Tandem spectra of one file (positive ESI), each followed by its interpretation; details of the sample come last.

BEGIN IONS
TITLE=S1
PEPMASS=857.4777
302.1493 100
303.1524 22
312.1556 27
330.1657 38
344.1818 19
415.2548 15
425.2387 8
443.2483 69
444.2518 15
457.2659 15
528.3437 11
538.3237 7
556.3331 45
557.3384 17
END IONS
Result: Best ion formula, uncertain: C42H65N8O11+. Elutes at 253 s.
Fragment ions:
  m/z 556.3331 C26H46N5O8+
  m/z 312.1556 C15H18N7O+
  m/z 302.1493 C16H20N3O3+

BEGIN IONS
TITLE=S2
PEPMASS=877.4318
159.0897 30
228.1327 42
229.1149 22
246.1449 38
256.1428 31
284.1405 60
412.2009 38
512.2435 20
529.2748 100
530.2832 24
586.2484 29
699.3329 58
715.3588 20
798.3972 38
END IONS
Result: No confident match or formula. Elutes at 255 s.

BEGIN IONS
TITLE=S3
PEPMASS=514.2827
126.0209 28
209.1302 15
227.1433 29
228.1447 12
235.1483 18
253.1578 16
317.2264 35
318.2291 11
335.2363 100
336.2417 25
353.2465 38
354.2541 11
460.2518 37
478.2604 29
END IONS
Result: [M+H]+ of C26H43NO7S; best candidate, uncertain: 7-oxo-taurodeoxycholate, CC(CCC(=O)NCCS(=O)(=O)O)C1CCC2C3C(=O)CC4CC(O)CCC4(C)C3CC(O)C12C. Likely class: Steroids and steroid derivatives. Elutes at 255 s.
Structure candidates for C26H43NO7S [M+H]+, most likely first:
  7-oxo-taurodeoxycholate, CC(CCC(=O)NCCS(=O)(=O)O)C1CCC2C3C(=O)CC4CC(O)CCC4(C)C3CC(O)C12C, p=0.52
  none of these, p=0.48
Fragment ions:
  m/z 478.2604 C26H40NO5S+ loss of 2 H2O
  m/z 460.2518 C26H38NO4S+ loss of 3 H2O
  m/z 354.2541 C24H34O2+•
  m/z 353.2465 C24H33O2+
  m/z 335.2363 C24H31O+
  m/z 317.2264 C24H29+
  m/z 253.1578 C18H21O+
  m/z 235.1483 C18H19+
  m/z 126.0209 C2H8NO3S+

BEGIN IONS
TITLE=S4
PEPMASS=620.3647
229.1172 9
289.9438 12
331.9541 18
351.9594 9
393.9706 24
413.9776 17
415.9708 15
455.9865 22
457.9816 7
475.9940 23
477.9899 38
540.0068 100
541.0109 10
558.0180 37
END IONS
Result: The ion is C31H50N5O8+. This scan alone may not settle the call. Some main peaks are unassigned, so the spectrum may be mixed. Elutes at 258 s.

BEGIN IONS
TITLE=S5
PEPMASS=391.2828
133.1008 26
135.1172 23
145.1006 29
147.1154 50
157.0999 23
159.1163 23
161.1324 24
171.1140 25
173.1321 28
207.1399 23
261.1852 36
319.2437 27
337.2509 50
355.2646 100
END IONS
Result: The ion is C24H39O4+. Elutes at 262 s.
Fragment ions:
  m/z 337.2509 C24H33O+ loss of 3 H2O
  m/z 173.1321 C13H17+
  m/z 161.1324 C12H17+
  m/z 159.1163 C12H15+
  m/z 157.0999 C12H13+
  m/z 147.1154 C11H15+
  m/z 145.1006 C11H13+
  m/z 135.1172 C10H15+
  m/z 133.1008 C10H13+

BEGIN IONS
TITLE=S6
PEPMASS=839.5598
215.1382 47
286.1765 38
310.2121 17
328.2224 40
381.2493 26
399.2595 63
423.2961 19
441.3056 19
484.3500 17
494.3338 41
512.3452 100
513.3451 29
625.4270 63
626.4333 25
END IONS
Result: Best ion formula, uncertain: C48H80NaO10+. This scan alone may not settle the call. Elutes at 263 s.
Fragment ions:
  m/z 512.3452 C30H49NaO5+•
  m/z 494.3338 C30H47NaO4+•
  m/z 484.3500 C29H49NaO4+•
  m/z 441.3056 C21H45O9+
  m/z 310.2121 C18H30O4+•

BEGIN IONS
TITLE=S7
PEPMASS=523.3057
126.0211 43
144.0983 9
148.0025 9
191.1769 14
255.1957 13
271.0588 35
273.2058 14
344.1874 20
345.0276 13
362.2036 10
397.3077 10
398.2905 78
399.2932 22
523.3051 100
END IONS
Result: Best ion formula, uncertain: C24H47N2O8S+. This scan alone may not settle the call. Elutes at 267 s.

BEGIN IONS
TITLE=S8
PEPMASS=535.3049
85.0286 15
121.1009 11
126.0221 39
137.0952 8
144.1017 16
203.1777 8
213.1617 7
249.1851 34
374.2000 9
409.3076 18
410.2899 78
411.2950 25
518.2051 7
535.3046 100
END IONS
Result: Ion C25H47N2O8S+, likely [M+H]+ of C25H46N2O8S; structure open. Elutes at 271 s.
Structure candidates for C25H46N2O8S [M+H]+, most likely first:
  C[N+](C)(C)CC(CC(=O)[O-])OC(=O)CCCCCCCC=CCCCCCC(=O)NCCS(=O)(=O)O (in silico), p=0.18
  none of these, p=0.82
Fragment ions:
  m/z 535.3046 C25H47N2O8S+ precursor
  m/z 410.2899 C23H40NO5+
  m/z 203.1777 C15H23+
  m/z 144.1017 C7H14NO2+
  m/z 137.0952 C9H13O+
  m/z 126.0221 C2H8NO3S+
  m/z 121.1009 C9H13+
  m/z 85.0286 C4H5O2+

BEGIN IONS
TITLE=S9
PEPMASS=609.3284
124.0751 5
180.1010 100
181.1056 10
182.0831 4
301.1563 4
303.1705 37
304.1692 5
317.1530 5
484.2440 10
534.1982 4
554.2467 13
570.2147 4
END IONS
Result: Ion C33H45N4O7+, likely [M+H]+ of C33H44N4O7; structure open. Elutes at 273 s.
Structure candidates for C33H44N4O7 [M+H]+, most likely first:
  CCC1=C(C)C(Cc2[nH]c(Cc3[nH]c(CC4NC(=O)C(C)=C4CCO)c(C)c3CCC(=O)O)c(CCC(=O)O)c2C)NC1=O, p=0.30
  CC=C1C(=O)NC(Cc2[nH]c(Cc3[nH]c(=CC4NC(=O)C(C)C4CC)c(=CO)c3CCC(=O)O)c(CCC(=O)O)c2C)C1C, p=0.04
  CCC1C(=O)NC(Cc2[nH]c(Cc3[nH]c(C=C4NC(=O)C(C)C4CC)c(C)c3CCC(=O)O)c(CCC(=O)O)c2C)C1=CO, p=0.04
  none of these, p=0.62
Fragment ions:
  m/z 317.1530 C22H21O2+
  m/z 304.1692 C21H22NO+
  m/z 303.1705 C17H23N2O3+
  m/z 180.1010 C10H14NO2+
  m/z 124.0751 C7H10NO+

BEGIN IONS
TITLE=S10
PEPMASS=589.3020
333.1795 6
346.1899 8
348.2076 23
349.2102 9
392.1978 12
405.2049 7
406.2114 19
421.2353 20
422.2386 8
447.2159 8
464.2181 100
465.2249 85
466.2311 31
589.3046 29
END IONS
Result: Ion C33H41N4O6+, likely [M+H]+ of C33H40N4O6; structure open. Likely class: Tetrapyrroles and derivatives. Elutes at 281 s.
Structure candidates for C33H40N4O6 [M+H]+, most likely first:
  CC=C1C(=CC2=NC(=Cc3[nH]c(CC4NC(=O)C(CC)=C4C)c(C)c3CCC(=O)O)C(CCC(=O)O)=C2C)NC(=O)C1C (in silico), p=0.13
  none of these, p=0.87
Fragment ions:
  m/z 589.3046 C33H41N4O6+ precursor
  m/z 465.2249 C28H33O6+
  m/z 447.2159 C28H31O5+
  m/z 421.2353 C27H33O4+
  m/z 406.2114 C24H28N3O3+
  m/z 405.2049 C26H29O4+
  m/z 348.2076 C24H28O2+•
  m/z 346.1899 C22H24N3O+
  m/z 333.1795 C18H25N2O4+

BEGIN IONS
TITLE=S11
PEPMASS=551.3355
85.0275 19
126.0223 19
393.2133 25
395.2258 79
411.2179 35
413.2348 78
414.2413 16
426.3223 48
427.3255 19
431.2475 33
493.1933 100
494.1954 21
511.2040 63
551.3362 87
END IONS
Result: Best ion formula, uncertain: C26H51N2O8S+. Elutes at 295 s.

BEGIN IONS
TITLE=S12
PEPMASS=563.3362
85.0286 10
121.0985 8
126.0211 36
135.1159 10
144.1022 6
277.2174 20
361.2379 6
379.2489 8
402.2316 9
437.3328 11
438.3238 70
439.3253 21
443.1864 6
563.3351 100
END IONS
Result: Best ion formula, uncertain: C27H51N2O8S+. Elutes at 298 s.
Structure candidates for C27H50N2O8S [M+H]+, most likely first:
  C[N+](C)(C)CC(CC(=O)[O-])OC(=O)CCCCCCCC=CCCCCCCCC(=O)NCCS(=O)(=O)O (in silico), p=0.18
  none of these, p=0.82
Fragment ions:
  m/z 563.3351 C27H51N2O8S+ precursor
  m/z 438.3238 C22H48NO5S+
  m/z 379.2489 C19H39O5S+
  m/z 144.1022 C7H14NO2+
  m/z 135.1159 C10H15+
  m/z 126.0211 C2H8NO3S+
  m/z 85.0286 C4H5O2+

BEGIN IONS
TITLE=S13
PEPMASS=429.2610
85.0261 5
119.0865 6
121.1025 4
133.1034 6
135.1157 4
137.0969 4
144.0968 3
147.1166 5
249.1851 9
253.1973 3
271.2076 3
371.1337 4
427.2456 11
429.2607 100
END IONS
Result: Best ion formula, uncertain: C24H38NaO5+. Elutes at 300 s.

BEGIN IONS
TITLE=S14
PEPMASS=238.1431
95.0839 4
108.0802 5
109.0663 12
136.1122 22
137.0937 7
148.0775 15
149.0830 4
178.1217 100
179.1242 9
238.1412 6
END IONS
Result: Ion C13H20NO3+, likely [M+H]+ of C13H19NO3; structure open. Elutes at 302 s.
Fragment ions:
  m/z 238.1412 C13H20NO3+ precursor
  m/z 178.1217 C11H16NO+ loss of C2H4O2
  m/z 136.1122 C9H14N+
  m/z 108.0802 C7H10N+

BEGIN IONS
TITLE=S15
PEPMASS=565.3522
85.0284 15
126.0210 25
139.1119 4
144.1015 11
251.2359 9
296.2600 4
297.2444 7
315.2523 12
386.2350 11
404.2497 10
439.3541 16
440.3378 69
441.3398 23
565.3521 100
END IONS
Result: Ion C27H53N2O8S+, likely [M+H]+ of C27H52N2O8S; structure open. Elutes at 307 s.
Structure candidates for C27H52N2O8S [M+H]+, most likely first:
  C[N+](C)(C)CC(CC(=O)[O-])OC(=O)CCCCCCCCCCCCCCCCC(=O)NCCS(=O)(=O)O (in silico), p=0.22
  none of these, p=0.78
Fragment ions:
  m/z 565.3521 C27H53N2O8S+ precursor
  m/z 386.2350 C20H36NO4S+
  m/z 315.2523 C18H35O4+
  m/z 297.2444 C21H31N+•
  m/z 251.2359 C17H31O+
  m/z 144.1015 C7H14NO2+
  m/z 139.1119 C9H15O+
  m/z 126.0210 C2H8NO3S+
  m/z 85.0284 C4H5O2+

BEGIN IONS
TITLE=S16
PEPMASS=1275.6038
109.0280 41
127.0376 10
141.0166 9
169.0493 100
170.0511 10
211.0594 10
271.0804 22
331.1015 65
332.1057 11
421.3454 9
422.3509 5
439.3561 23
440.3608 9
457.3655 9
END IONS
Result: [M+H]+ of C61H94O28; probably Soyasaponin Af, CC(=O)OCC1OC(OC2C(O)COC(OC3C(O)C(C)(C)CC4C5=CCC6C7(C)CCC(OC8OC(C(=O)O)C(O)C(O)C8OC8OC(CO)C(O)C(O)C8O)C(C)(CO)C7CCC6(C)C5(C)CCC43C)C2O)C(OC(C)=O)C(OC(C)=O)C1OC(C)=O or a near isomer. Elutes at 308 s.
Structure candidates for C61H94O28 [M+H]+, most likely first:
  Soyasaponin Af, CC(=O)OCC1OC(OC2C(O)COC(OC3C(O)C(C)(C)CC4C5=CCC6C7(C)CCC(OC8OC(C(=O)O)C(O)C(O)C8OC8OC(CO)C(O)C(O)C8O)C(C)(CO)C7CCC6(C)C5(C)CCC43C)C2O)C(OC(C)=O)C(OC(C)=O)C1OC(C)=O, p=0.78
  none of these, p=0.22
Fragment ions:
  m/z 457.3655 C30H49O3+
  m/z 439.3561 C30H47O2+
  m/z 421.3454 C30H45O+
  m/z 331.1015 C14H19O9+
  m/z 271.0804 C12H15O7+
  m/z 211.0594 C10H11O5+
  m/z 169.0493 C8H9O4+
  m/z 127.0376 C6H7O3+
  m/z 109.0280 C6H5O2+

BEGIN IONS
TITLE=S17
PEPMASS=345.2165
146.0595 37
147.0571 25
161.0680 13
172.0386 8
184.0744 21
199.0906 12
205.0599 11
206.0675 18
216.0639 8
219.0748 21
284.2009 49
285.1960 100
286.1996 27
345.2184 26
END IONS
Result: Ion C20H29N2O3+, likely [M+H]+ of C20H28N2O3; structure open. Elutes at 325 s.
Fragment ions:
  m/z 345.2184 C20H29N2O3+ precursor
  m/z 285.1960 C18H25N2O+ loss of C2H4O2
  m/z 284.2009 C19H26NO+ loss of CH3NO2
  m/z 219.0748 C11H11N2O3+
  m/z 216.0639 C12H10NO3+
  m/z 206.0675 C10H10N2O3+•
  m/z 205.0599 C10H9N2O3+
  m/z 184.0744 C12H10NO+
  m/z 172.0386 C10H6NO2+
  m/z 146.0595 C9H8NO+

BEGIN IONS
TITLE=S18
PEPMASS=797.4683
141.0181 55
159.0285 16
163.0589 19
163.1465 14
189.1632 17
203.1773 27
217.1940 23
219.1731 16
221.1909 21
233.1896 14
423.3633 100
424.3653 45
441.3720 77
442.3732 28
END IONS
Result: The ion is C42H69O14+. Elutes at 328 s.

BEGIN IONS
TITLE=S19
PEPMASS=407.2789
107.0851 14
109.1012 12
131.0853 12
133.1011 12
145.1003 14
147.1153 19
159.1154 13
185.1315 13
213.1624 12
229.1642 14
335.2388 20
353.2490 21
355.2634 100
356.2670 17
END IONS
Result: The ion is C24H39O5+. Elutes at 330 s.

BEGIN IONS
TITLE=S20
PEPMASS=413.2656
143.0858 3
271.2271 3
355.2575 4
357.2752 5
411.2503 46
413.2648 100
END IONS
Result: Ion C24H38NaO4+, likely [M+Na]+ of C24H38O4; structure open. Elutes at 334 s.

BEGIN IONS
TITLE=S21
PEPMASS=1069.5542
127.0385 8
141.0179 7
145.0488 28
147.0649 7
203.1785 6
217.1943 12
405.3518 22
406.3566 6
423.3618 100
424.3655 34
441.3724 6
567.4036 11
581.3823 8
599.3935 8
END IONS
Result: [M+H]+ of C54H84O21; probably Soyasaponin bg, CC1=C(O)C(=O)CC(OC2CC(C)(C)CC3C4=CCC5C6(C)CCC(OC7OC(C(=O)O)C(O)C(O)C7OC7OC(CO)C(O)C(O)C7OC7OC(C)C(O)C(O)C7O)C(C)(CO)C6CCC5(C)C4(C)CCC23C)O1 or a near isomer. Elutes at 338 s.
Structure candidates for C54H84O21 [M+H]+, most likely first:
  Soyasaponin bg, CC1=C(O)C(=O)CC(OC2CC(C)(C)CC3C4=CCC5C6(C)CCC(OC7OC(C(=O)O)C(O)C(O)C7OC7OC(CO)C(O)C(O)C7OC7OC(C)C(O)C(O)C7O)C(C)(CO)C6CCC5(C)C4(C)CCC23C)O1, p=0.72
  none of these, p=0.28
Fragment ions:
  m/z 599.3935 C36H55O7+
  m/z 441.3724 C30H49O2+
  m/z 423.3618 C30H47O+
  m/z 405.3518 C30H45+
  m/z 217.1943 C16H25+
  m/z 203.1785 C15H23+
  m/z 147.0649 C6H11O4+
  m/z 145.0488 C6H9O4+
  m/z 141.0179 C6H5O4+
  m/z 127.0385 C6H7O3+

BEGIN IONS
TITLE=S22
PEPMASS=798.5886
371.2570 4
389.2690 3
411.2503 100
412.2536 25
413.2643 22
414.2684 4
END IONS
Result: [2M+NH4]+ of C24H38O4; a weak lead is CC(CCC(=O)O)C1CCC2C3CC(=O)C4CC(O)CCC4(C)C3CCC12C or something close to it. This ion alone may not settle the call. Elutes at 347 s.
Fragment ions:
  m/z 411.2503 C26H35O4+
  m/z 371.2570 C24H35O3+

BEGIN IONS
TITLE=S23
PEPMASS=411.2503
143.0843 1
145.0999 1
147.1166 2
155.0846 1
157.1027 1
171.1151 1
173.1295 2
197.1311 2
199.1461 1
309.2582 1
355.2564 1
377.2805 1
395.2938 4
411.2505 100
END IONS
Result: The ion is C24H36NaO4+. Elutes at 350 s.

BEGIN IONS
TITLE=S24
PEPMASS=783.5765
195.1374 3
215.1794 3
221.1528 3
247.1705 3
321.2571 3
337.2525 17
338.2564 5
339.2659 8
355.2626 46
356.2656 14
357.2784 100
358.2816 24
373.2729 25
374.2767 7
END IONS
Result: [M+H]+ of C48H78O8; a weak lead is CC(CCC(=O)O)C1CCC2C3C(O)CC4CC(OC(=O)CCC(C)C5CCC6C7C(O)CC8CC(O)CCC8(C)C7CC(O)C56C)CCC4(C)C3CCC12C or something close to it. Elutes at 367 s.
Structure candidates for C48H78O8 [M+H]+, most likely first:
  CC(CCC(=O)O)C1CCC2C3C(O)CC4CC(OC(=O)CCC(C)C5CCC6C7C(O)CC8CC(O)CCC8(C)C7CC(O)C56C)CCC4(C)C3CCC12C, p=0.38
  CC(CCC(=O)OC1CCC2(C)C(C1)CC(O)C1C2CC(O)C2(C)C(C(C)CCC(=O)O)CCC12)C1CCC2C3CCC4CC(O)CCC4(C)C3CC(O)C12C, p=0.10
  CC(CCC(=O)OC1CCC2(C)C(C1)CC(O)C1C2CC(O)C2(C)C(C(C)CCC(=O)O)CCC12)C1CCC2C3C(O)CC4CC(O)CCC4(C)C3CCC12C, p=0.07
  none of these, p=0.45
Fragment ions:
  m/z 373.2729 C24H37O3+
  m/z 357.2784 C24H37O2+
  m/z 355.2626 C24H35O2+
  m/z 339.2659 C24H35O+
  m/z 337.2525 C24H33O+

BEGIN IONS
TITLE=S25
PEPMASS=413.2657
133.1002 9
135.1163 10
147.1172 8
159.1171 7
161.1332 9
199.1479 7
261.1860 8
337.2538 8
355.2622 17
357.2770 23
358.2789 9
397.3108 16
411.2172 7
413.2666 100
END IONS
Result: [M+Na]+ of C24H38O4; best candidate, uncertain: Apocholic acid, CC(CCC(=O)O)C1CCC2=C3CCC4CC(O)CCC4(C)C3CC(O)C21C. This scan alone may not settle the call. Elutes at 368 s.
Structure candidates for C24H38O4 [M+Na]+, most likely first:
  Apocholic acid, CC(CCC(=O)O)C1CCC2=C3CCC4CC(O)CCC4(C)C3CC(O)C21C, p=0.57
  CC(=O)OCCC1(C)C=C2CCC3C(C)(COC(C)=O)CCCC3(C)C2CC1, p=0.03
  none of these, p=0.40
Fragment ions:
  m/z 413.2666 C24H38NaO4+ precursor
  m/z 355.2622 C24H35O2+ loss of H3NaO2
  m/z 199.1479 C15H19+
  m/z 159.1171 C12H15+
  m/z 147.1172 C11H15+
  m/z 135.1163 C10H15+
  m/z 133.1002 C10H13+

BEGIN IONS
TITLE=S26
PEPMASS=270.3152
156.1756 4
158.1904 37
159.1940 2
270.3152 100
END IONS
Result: Likely Dimethyldioctylammonium, CCCCCCCC[N+](C)(C)CCCCCCCC (C18H40N, [M]+). Elutes at 370 s.
Structure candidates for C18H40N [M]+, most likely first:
  Dimethyldioctylammonium, CCCCCCCC[N+](C)(C)CCCCCCCC, p=0.83
  none of these, p=0.17
Fragment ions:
  m/z 270.3152 C18H40N+ precursor
  m/z 158.1904 C10H24N+

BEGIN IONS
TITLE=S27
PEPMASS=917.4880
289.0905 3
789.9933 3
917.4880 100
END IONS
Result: Best ion formula, uncertain: C47H74NaO16+. This scan alone may not settle the call. Elutes at 374 s.
Fragment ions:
  m/z 917.4880 C47H74NaO16+ precursor
  m/z 289.0905 C12H17O8+

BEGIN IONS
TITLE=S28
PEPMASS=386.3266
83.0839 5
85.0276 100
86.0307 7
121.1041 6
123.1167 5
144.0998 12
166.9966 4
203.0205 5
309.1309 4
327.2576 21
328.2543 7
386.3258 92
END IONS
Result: The ion is C22H44NO4+. This scan alone may not settle the call. Elutes at 375 s.
Fragment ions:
  m/z 386.3258 C22H44NO4+ precursor
  m/z 123.1167 C9H15+
  m/z 85.0276 C4H5O2+

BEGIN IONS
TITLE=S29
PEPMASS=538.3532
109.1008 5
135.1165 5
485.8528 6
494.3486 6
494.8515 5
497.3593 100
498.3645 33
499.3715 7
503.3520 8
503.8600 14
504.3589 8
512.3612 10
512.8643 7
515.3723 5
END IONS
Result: Best ion formula, uncertain: C33H48NO5+. This scan alone may not settle the call. Some main peaks are unassigned, so the spectrum may be mixed. Elutes at 386 s.

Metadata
Organism: Acinonyx jubatus
Acquired on: maXis
Study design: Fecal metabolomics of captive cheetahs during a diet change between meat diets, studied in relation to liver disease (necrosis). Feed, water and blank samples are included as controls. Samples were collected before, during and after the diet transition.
Sample: time: DAY 46; health: healthy; material: feces; method: C18 positive ESI maXis
Dataset: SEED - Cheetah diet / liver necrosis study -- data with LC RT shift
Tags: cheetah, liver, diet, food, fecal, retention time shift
